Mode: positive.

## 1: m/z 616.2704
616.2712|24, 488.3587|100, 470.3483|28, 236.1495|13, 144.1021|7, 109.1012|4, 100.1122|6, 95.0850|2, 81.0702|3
By mass alone: 144.1021 C7H14NO2+, 100.1122 C6H14N+. No formula scored well. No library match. Observed at 548 s.

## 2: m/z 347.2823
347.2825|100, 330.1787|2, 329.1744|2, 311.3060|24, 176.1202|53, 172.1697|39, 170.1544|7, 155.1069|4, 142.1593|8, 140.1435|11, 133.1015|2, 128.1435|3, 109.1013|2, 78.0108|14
Neutral losses: HCl to 311.3060. By mass alone: 172.1697 C10H22NO+, 170.1544 C10H20NO+, 142.1593 C9H20N+, 140.1435 C9H18N+, 128.1435 C8H18N+. No formula scored well. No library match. Observed at 549 s.

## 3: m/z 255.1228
238.2169|47, 237.1850|60, 237.1109|35, 219.1746|30, 210.1854|69, 209.1171|100 C12H17O3+ (loss of CH2O2), 191.1796|46, 179.1434|17, 161.1327|20, 135.1169|19 C10H15+ (loss of C3H4O5), 121.1012|29 C9H13+ (loss of C4H6O5), 109.1014|39 C8H13+ (loss of C5H6O5), 107.0856|22 C8H11+ (loss of C5H8O5), 95.0855|24 C7H11+ (loss of C6H8O5)
Ion C13H19O5+, likely [M+H]+ of C13H18O5; structure open. A better scan would help confirm this. Observed at 551 s.

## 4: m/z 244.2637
244.2643|15 precursor, 226.2532|100 C15H32N+ (loss of H2O), 226.1808|4, 212.1647|15, 156.1022|2, 111.1156|2, 97.0999|8, 83.0844|9
Ion C15H34NO+, likely [M+H]+ of C15H33NO; structure open. Observed at 551 s.
Chance of each structure for C15H33NO [M+H]+: 1-aminopentadecan-2-ol, CCCCCCCCCCCCCC(O)CN 0.06 | something else 0.94

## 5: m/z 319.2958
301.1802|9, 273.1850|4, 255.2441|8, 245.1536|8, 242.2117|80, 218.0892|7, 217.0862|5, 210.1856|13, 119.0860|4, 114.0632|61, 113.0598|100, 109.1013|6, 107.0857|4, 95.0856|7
By mass alone: 113.0598 C6H9O2+, 109.1013 C8H13+, 95.0856 C7H11+. No formula scored well. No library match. Observed at 553 s.

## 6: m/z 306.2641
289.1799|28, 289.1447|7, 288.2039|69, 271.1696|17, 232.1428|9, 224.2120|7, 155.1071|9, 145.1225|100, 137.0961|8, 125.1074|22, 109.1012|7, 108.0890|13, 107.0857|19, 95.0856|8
Best ion formula, uncertain: C16H36NO4+. Observed at 554 s.

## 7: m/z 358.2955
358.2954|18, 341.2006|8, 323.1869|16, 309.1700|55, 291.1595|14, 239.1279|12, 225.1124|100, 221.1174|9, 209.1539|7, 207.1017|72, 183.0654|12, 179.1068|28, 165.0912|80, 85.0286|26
Ion formula C20H40NO4+; adduct and structure open. Much of the strong signal is not assigned to this ion. Observed at 555 s.

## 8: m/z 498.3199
498.3177|30 precursor, 448.2840|9 C22H43NO6P+ (loss of CH6O2), 184.0735|100 C5H15NO4P+, 165.0917|5 C10H13O2+, 155.1067|10 C9H15O2+, 135.0804|6 C9H11O+, 123.0808|6 C8H11O+, 121.1012|7 C9H13+, 109.1012|6 C8H13+, 107.0856|7 C8H11+, 104.1071|90 C5H14NO+, 95.0856|7 C7H11+, 93.0701|6 C7H9+, 86.0966|19 C5H12N+
Tentatively the lipid LPC 15:0;O (C23H48NO8P, [M+H]+). Observed at 556 s.

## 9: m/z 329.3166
329.3163|12 precursor, 268.2638|100 C17H34NO+ (loss of C2H7NO), 98.9843|14
Tentatively N,N-dimethyl-3-(tetradecanoylamino)propan-1-amine oxide, CCCCCCCCCCCCCC(=O)NCCC[N+](C)(C)[O-] or a related isomer (C19H40N2O2, [M+H]+). Likely class: Fatty Acyls. Observed at 558 s.
Chance of each structure for C19H40N2O2 [M+H]+: N,N-dimethyl-3-(tetradecanoylamino)propan-1-amine oxide, CCCCCCCCCCCCCC(=O)NCCC[N+](C)(C)[O-] 0.57 | something else 0.43

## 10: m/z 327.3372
327.3374|73 precursor, 309.1611|12, 268.2626|5, 184.1693|5 C11H22NO+ (loss of C9H21N), 174.9925|5, 156.1748|100 C10H22N+ (loss of C10H21NO), 156.1385|53 C9H18NO+ (loss of C11H25N), 123.0803|5 C8H11O+, 121.1011|6 C9H13+, 109.1013|7 C8H13+, 109.0649|5 C7H9O+, 98.9842|43, 95.0855|7 C7H11+, 81.0700|5 C6H9+
Ion C20H43N2O+, likely [M+H]+ of C20H42N2O; structure open. Observed at 560 s.

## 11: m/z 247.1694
247.1694|96 precursor, 229.1232|7, 219.1740|10 C15H23O+ (loss of CO), 215.1071|7, 205.1227|14 C13H17O2+ (loss of C3H6), 201.1639|38 C15H21+ (loss of CH2O2), 191.1070|21 C12H15O2+ (loss of C4H8), 173.0962|9 C12H13O+ (loss of C4H10O), 163.1119|8 C11H15O+ (loss of C5H8O), 159.1170|37 C12H15+ (loss of C4H8O2), 145.1013|46 C11H13+ (loss of C5H10O2), 131.0856|9 C10H11+ (loss of C6H12O2), 124.0871|100, 119.0856|8 C9H11+ (loss of C7H12O2)
Ion formula C16H23O2+; adduct and structure open. Observed at 562 s.

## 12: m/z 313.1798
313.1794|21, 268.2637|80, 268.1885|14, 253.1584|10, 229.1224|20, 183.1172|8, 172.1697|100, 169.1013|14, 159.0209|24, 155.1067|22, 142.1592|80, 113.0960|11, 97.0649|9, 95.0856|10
Best ion formula, uncertain: C20H25O3+. Much of the strong signal is not assigned to this ion. Observed at 563 s.

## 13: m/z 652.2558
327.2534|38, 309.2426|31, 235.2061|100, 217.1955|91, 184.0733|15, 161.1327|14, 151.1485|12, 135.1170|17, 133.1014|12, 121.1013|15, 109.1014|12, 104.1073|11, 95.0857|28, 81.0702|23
By mass alone: 161.1327 C12H17+, 151.1485 C11H19+, 135.1170 C10H15+, 133.1014 C10H13+, 121.1013 C9H13+, 109.1014 C8H13+, 104.1073 C5H14NO+, 95.0857 C7H11+, 81.0702 C6H9+. Formula candidates: C26H42N3O16+, score 0.26. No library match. Observed at 564 s.

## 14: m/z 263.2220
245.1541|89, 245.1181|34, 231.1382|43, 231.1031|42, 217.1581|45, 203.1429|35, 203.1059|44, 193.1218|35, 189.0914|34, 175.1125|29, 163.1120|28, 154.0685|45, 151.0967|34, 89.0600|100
Ion formula C14H31O4+; adduct and structure open. A better scan would help confirm this. Much of the strong signal is not assigned to this ion. Observed at 566 s.

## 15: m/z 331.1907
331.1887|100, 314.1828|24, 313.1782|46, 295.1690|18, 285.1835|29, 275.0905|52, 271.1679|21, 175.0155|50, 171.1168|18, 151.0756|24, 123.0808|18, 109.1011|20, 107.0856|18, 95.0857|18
Neutral losses: 2 H2O to 295.1690. By mass alone: 171.1168 C13H15+, 151.0756 C9H11O2+, 123.0808 C8H11O+, 109.1011 C8H13+, 107.0856 C8H11+, 95.0857 C7H11+. No formula scored well. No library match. Observed at 566 s.

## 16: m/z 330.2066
313.1800|100 C20H25O3+ (loss of NH3), 295.1675|27, 285.0948|29, 269.2679|15, 268.0916|12, 267.1736|15 C19H23O+ (loss of CH5NO2), 263.1068|9, 249.1643|77 C19H21+ (loss of CH7NO3), 234.1420|13, 209.1327|10 C16H17+ (loss of C4H11NO3), 171.1169|37 C13H15+ (loss of C7H13NO3), 165.0915|13 C10H13O2+ (loss of C10H15NO), 155.1067|8 C9H15O2+ (loss of C11H13NO), 83.0494|13 C5H7O+
Ion C20H28NO3+, likely [M+NH4]+ of C20H24O3; structure open. Observed at 566 s.

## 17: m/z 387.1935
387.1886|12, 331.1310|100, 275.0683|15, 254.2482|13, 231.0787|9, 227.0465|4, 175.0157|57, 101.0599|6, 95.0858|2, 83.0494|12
Ion C21H27N2O5+, likely [M+H]+ of C21H26N2O5; structure open. Observed at 567 s.

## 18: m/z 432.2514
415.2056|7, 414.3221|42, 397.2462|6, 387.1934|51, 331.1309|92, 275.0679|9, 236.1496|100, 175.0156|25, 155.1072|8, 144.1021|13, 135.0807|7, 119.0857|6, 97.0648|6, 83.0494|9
Neutral losses: C2H7N to 387.1934. By mass alone: 155.1072 C9H15O2+, 144.1021 C7H14NO2+, 135.0807 C9H11O+, 119.0857 C9H11+, 97.0648 C6H9O+, 83.0494 C5H7O+. Formula candidates: C21H39NO6P+, score 0.15. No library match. Observed at 567 s.

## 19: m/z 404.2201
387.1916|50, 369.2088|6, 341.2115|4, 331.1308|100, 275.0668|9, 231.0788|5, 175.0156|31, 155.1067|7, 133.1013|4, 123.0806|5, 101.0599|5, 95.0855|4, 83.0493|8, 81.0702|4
Likely metal adduct ion. Observed at 567 s.

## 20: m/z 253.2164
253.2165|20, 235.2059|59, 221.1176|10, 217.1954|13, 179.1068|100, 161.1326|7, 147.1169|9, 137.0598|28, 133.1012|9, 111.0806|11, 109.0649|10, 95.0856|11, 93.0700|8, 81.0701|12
Best ion formula, uncertain: C16H29O2+. Observed at 568 s.

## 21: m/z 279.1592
279.1587|100 precursor, 261.1847|25, 261.1489|41 C16H21O3+ (loss of H2O), 251.0472|25, 234.1855|98, 233.1908|9, 233.1542|28 C15H21O2+ (loss of CH2O2), 219.1384|41 C14H19O2+ (loss of C2H4O2), 219.0575|11, 217.1226|11 C14H17O2+ (loss of C2H6O2), 205.1223|23 C13H17O2+ (loss of C3H6O2), 165.0910|27 C10H13O2+ (loss of C6H10O2), 163.0751|11 C10H11O2+ (loss of C6H12O2), 149.0236|71 C8H5O3+ (loss of C8H18O)
Ion formula C16H23O4+; adduct and structure open. Observed at 569 s.

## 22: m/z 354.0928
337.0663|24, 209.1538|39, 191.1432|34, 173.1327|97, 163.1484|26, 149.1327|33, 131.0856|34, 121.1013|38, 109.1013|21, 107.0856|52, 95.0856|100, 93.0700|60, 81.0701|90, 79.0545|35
Neutral losses: NH3 to 337.0663. By mass alone: 149.1327 C11H17+, 131.0856 C10H11+, 121.1013 C9H13+, 109.1013 C8H13+, 107.0856 C8H11+, 95.0856 C7H11+, 93.0700 C7H9+, 81.0701 C6H9+, 79.0545 C6H7+. Formula candidates: C17H21ClNO3S+, score 0.43. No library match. Observed at 570 s.

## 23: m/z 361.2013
361.2010|94 precursor, 343.1535|12, 255.2322|30, 237.2216|100, 219.2110|37, 135.1169|50 C10H15+, 123.1168|15 C9H15+, 121.1013|62 C9H13+, 109.1013|20 C8H13+, 107.0856|18 C8H11+, 97.0649|86 C6H9O+, 95.0856|31 C7H11+, 93.0700|16 C7H9+, 81.0701|36 C6H9+
Ion formula C21H29O5+; adduct and structure open. Observed at 570 s.

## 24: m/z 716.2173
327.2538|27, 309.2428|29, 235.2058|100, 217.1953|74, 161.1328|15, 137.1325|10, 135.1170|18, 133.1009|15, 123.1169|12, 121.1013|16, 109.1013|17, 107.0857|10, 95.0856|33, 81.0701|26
By mass alone: 161.1328 C12H17+, 137.1325 C10H17+, 135.1170 C10H15+, 133.1009 C10H13+, 123.1169 C9H15+, 121.1013 C9H13+, 109.1013 C8H13+, 107.0857 C8H11+, 95.0856 C7H11+, 81.0701 C6H9+. Formula candidates: C34H38NO16+, score 0.18. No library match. Observed at 570 s.

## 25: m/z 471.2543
471.2494|7 precursor, 391.2245|14 C19H36O6P+ (loss of C2H8OS), 285.2427|68 C17H33O3+ (loss of C4H11O4PS), 255.2327|2, 187.0190|15, 163.0157|3, 124.9999|22 C2H6O4P+, 123.1170|2, 109.1012|5 C8H13+, 107.0527|23 C4H11OS+, 95.0856|8 C7H11+, 89.0421|100 C4H9S+, 85.1013|3, 81.0701|5 C6H9+
Best ion formula, uncertain: C21H44O7PS+. Observed at 571 s.

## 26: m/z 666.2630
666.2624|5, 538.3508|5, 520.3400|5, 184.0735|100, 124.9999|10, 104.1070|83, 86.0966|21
By mass alone: 104.1070 C5H14NO+, 86.0966 C5H12N+. Possible markers: 104.1070 (choline). No formula scored well. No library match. Observed at 573 s.

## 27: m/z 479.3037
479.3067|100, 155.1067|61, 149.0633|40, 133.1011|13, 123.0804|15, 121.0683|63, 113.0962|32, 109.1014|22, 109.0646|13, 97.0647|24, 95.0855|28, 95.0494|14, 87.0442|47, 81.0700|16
Formula candidates: C24H47O7S+, score 0.84. Top candidate: [M+H]+ of C24H46O7S. Assuming C24H47O7S+: assigned ions: 155.1067 C9H15O2+, 149.0633 C6H13O2S+, 133.1011 C10H13+, 123.0804 C8H11O+, 121.0683 C5H13OS+, 113.0962 C7H13O+, 109.1014 C8H13+, 109.0646 C7H9O+, 97.0647 C6H9O+, 95.0855 C7H11+, 95.0494 C6H7O+, 87.0442 C4H7O2+, 81.0700 C6H9+. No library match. Observed at 573 s.

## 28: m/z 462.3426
462.3428|100 precursor, 427.2485|2, 278.2479|4, 161.0963|2, 132.1020|19 C6H14NO2+, 123.0803|3, 121.1012|3, 119.0857|2, 109.1012|4, 107.0856|2, 104.1071|100 C5H14NO+, 93.0700|2, 86.0966|4, 81.0701|3
Tentatively LDGCC 14:0, CCCCCCCCCCCCCC(=O)OCC(O)COC(OCC[N+](C)(C)C)C(=O)[O-] or a related isomer (C24H47NO7, [M+H]+). Observed at 574 s.
Chance of each structure for C24H47NO7 [M+H]+: LDGCC 14:0, CCCCCCCCCCCCCC(=O)OCC(O)COC(OCC[N+](C)(C)C)C(=O)[O-] 0.43 | something else 0.57

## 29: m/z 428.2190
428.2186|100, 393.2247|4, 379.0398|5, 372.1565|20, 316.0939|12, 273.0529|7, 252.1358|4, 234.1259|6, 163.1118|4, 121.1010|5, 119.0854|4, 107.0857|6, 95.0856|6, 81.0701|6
Neutral losses: C4H8 to 372.1565. By mass alone: 163.1118 C11H15O+, 121.1010 C9H13+, 119.0854 C9H11+, 107.0857 C8H11+, 95.0856 C7H11+, 81.0701 C6H9+. No formula scored well. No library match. Observed at 574 s.

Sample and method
Source given for the study: Ocean Environmental Samples
Mass spectrometer: Q Exactive
Sample: method: Q Exactive LC-MS
Project: 220420 PlumesBlooms EnvMetabOrbi
Keywords: Ocean
